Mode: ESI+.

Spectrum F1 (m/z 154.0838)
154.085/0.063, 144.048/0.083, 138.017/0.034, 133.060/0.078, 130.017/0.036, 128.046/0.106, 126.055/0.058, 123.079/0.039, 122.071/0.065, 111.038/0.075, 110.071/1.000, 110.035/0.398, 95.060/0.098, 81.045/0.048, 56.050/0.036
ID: Ion formula probably C6H13NNaO2+. The call may need more than this one scan. Estimated probability 0.67. tR 0.4 min.
Candidates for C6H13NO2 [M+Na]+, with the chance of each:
Leucine, CC(C)CC(N)C(=O)O (0.15)
none of these (0.85)

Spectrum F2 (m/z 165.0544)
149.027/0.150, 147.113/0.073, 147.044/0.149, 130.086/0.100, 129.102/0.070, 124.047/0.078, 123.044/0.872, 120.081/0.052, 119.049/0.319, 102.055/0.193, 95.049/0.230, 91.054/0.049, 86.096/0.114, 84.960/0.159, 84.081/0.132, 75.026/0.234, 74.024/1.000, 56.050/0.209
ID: Neutral losses: H2O to 147.044, C2H2O to 123.044, CH2O2 to 119.049. Low-mass fragments fit 102.055 C4H8NO2+, 86.096 C5H12N+, 56.050 C3H6N+. tR 0.4 min.

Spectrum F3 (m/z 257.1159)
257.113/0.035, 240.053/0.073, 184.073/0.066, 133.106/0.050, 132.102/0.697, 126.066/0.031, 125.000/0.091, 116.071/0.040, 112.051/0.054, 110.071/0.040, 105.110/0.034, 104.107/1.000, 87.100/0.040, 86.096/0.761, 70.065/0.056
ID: Low-mass fragments fit 104.107 C5H14NO+, 86.096 C5H12N+, 70.065 C4H8N+. Tentative formulas, best first: C10H18N4O2P+, score 0.10. tR 0.4 min.

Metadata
Species: Mus musculus
Mass spectrometer: Q-Exactive
Preparation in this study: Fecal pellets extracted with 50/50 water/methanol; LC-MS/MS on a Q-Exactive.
Extract: 50/50 water/methanol
Cage: 2
Latitude and longitude as deposited: 32.84 N, 117.26 W
Time: collection 7
Dose: 8 weeks
Medium: high-fat diet
Material: feces
Treatment: intermittent hypoxia (IHH)
Setting: In chamber
Genotype: LDLR knockout
Data set: Mouse Fecal Metabolites
Repository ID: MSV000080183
